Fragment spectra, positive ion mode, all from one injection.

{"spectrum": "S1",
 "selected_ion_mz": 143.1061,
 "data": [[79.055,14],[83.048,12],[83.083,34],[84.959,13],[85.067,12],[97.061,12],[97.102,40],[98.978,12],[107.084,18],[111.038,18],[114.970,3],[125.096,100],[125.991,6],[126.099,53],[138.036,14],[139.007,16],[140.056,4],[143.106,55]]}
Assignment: The ion is C8H15O2+. A better scan would help confirm this. RT 3.0 min.

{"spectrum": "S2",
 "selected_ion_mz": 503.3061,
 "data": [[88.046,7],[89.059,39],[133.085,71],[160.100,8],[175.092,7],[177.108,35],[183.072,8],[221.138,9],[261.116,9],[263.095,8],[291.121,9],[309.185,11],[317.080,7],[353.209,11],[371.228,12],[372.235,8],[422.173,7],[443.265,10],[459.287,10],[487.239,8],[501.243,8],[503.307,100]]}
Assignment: Likely undecaethylene glycol, OCCOCCOCCOCCOCCOCCOCCOCCOCCOCCOCCO (C22H46O12, [M+H]+). RT 3.0 min.

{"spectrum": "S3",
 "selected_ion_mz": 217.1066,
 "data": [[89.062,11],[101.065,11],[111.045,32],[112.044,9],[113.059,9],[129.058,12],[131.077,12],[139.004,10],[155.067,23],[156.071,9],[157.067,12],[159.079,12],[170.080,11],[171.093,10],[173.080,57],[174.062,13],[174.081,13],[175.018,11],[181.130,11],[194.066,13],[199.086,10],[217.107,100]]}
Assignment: Tentative composition C10H17O5+. RT 3.0 min.

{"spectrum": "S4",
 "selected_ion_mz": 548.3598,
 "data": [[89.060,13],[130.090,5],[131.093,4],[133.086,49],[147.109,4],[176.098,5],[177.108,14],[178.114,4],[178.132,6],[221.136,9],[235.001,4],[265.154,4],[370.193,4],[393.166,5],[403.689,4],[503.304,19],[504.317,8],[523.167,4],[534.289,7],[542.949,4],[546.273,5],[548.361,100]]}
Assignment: Mass differences fit C2H7N to 503.304. By mass alone: 89.060 C4H9O2+. Possible markers: 89.060 (polyethylene glycol unit). RT 3.0 min.

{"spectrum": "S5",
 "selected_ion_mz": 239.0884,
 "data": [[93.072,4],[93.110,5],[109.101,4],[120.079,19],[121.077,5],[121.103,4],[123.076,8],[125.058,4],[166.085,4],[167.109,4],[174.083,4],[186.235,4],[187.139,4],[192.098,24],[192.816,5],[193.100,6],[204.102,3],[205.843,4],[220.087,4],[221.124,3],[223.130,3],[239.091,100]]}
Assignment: By mass alone: 109.101 C8H13+. RT 3.0 min.

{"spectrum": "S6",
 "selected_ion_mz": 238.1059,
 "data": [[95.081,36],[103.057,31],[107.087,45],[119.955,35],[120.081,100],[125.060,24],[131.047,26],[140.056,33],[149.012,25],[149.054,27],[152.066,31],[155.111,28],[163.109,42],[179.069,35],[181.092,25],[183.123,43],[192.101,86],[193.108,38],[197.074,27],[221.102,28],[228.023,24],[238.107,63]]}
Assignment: Ion C12H16NO4+, likely [M+H]+ of C12H15NO4; structure open. Some main peaks are unassigned, so the spectrum may be mixed. RT 3.1 min.

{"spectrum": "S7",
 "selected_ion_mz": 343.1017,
 "data": [[89.060,10,"C4H9O2+"],[97.028,8,"C5H5O2+"],[99.044,8,"C5H7O2+"],[130.125,10],[137.056,12],[140.051,7],[145.051,7],[151.070,12],[163.075,9,"C10H11O2+"],[177.112,8],[181.048,100,"C9H9O4+"],[182.055,22],[187.077,7],[199.058,17],[237.089,7],[265.162,8],[285.088,8],[307.151,9],[325.092,18,"C15H17O8+ (loss of H2O)"],[325.223,7],[341.203,14],[343.106,24]]}
Assignment: Tentative composition C15H19O9+. (p = 0.83). RT 3.1 min.

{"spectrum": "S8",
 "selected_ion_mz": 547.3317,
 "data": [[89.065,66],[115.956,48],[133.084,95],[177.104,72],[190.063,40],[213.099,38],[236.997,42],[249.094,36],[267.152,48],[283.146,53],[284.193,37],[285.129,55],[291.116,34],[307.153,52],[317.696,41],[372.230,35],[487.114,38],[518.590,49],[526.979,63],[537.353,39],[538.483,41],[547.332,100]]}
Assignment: Tentative composition C24H51O13+. A better scan would help confirm this. Some main peaks are unassigned, so the spectrum may be mixed. RT 3.1 min.

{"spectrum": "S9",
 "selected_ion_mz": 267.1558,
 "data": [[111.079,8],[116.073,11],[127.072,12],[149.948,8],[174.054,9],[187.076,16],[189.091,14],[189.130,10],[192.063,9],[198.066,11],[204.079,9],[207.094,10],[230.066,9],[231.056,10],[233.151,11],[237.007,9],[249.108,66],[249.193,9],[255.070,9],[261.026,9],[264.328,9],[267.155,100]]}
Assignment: Tentative composition C13H24NaO4+. This ion alone may not settle the call. Some main peaks are unassigned, so the spectrum may be mixed. RT 3.1 min.

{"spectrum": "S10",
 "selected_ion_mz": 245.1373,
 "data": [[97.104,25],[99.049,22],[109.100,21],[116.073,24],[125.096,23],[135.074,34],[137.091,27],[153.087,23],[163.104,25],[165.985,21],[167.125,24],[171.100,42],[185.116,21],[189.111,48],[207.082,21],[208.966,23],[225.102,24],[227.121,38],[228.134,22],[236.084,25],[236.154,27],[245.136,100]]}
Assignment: Tentative composition C12H21O5+. Some main peaks are unassigned, so the spectrum may be mixed. RT 3.1 min.

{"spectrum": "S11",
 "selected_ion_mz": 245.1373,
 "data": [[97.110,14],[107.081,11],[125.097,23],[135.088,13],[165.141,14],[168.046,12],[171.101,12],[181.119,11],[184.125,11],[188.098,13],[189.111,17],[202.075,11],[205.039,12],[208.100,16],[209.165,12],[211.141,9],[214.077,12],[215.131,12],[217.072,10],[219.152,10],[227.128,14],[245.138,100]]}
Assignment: Tentative composition C12H21O5+. Some main peaks are unassigned, so the spectrum may be mixed. RT 3.1 min.

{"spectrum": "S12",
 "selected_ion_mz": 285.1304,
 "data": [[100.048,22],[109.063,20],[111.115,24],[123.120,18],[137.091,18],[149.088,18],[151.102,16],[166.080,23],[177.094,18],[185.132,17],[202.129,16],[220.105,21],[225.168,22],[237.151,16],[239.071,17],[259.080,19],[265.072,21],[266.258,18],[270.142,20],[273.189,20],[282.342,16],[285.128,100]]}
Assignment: Tentative composition C12H22NaO6+. This ion alone may not settle the call. Some main peaks are unassigned, so the spectrum may be mixed. RT 3.2 min.

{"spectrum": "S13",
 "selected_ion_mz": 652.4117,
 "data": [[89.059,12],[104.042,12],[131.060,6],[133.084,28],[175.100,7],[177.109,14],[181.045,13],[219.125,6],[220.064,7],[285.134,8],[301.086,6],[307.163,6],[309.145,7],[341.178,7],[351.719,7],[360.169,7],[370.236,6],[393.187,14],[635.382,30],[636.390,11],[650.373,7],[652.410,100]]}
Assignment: Mass differences fit NH3 to 635.382. By mass alone: 89.059 C4H9O2+. Possible markers: 89.059 (polyethylene glycol unit). RT 3.2 min.

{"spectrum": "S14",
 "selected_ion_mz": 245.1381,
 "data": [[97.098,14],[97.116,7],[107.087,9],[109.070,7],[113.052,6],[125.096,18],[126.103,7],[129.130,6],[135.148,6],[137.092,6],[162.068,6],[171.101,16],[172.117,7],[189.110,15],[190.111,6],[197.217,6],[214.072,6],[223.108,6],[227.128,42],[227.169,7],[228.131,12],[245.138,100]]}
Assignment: Tentative composition C12H21O5+. RT 3.2 min.

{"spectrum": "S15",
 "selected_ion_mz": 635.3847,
 "data": [[89.058,46,"C4H9O2+ from *CCOCCO"],[121.091,10],[133.060,13],[133.086,91,"C6H13O3+ from *CCOCCOCCO"],[160.080,10],[175.096,22,"C8H15O4+"],[177.112,43,"C8H17O4+ from *CCOCCOCCOCCO"],[178.115,15],[221.136,21],[265.164,16,"C12H25O6+ from *CCOCCOCCOCCOCCOCCO"],[267.155,14],[287.073,10],[309.144,23],[309.194,10],[327.201,14,"C14H31O8+ from *OCCOCCOCCOCCOCCOCCOCCO"],[375.142,15],[377.125,10,"C12H25O13+"],[485.108,11],[547.317,13],[585.222,10],[591.361,22,"C26H55O14+ (loss of C2H4O)"],[635.383,100,"precursor"]]}
Assignment: Likely HO-PEG14-OH, OCCOCCOCCOCCOCCOCCOCCOCCOCCOCCOCCOCCOCCOCCO (C28H58O15, [M+H]+). A better scan would help confirm this. (p = 0.74). RT 3.2 min.
Structure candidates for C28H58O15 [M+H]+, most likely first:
  HO-PEG14-OH, OCCOCCOCCOCCOCCOCCOCCOCCOCCOCCOCCOCCOCCOCCO (0.74)
  other (0.26)

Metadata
Organism or sample type: Homo sapiens
Instrument: maXis
Preparation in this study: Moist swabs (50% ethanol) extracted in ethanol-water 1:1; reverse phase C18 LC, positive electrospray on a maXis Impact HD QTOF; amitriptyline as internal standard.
Extract: ethanol-water (1:1)
Material: skin swab, palm
Clinical group: healthy
Method: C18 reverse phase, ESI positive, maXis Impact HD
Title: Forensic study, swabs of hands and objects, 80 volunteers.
Tags: Forensic, Objects, Human habitat, Hands, Skin, Swab
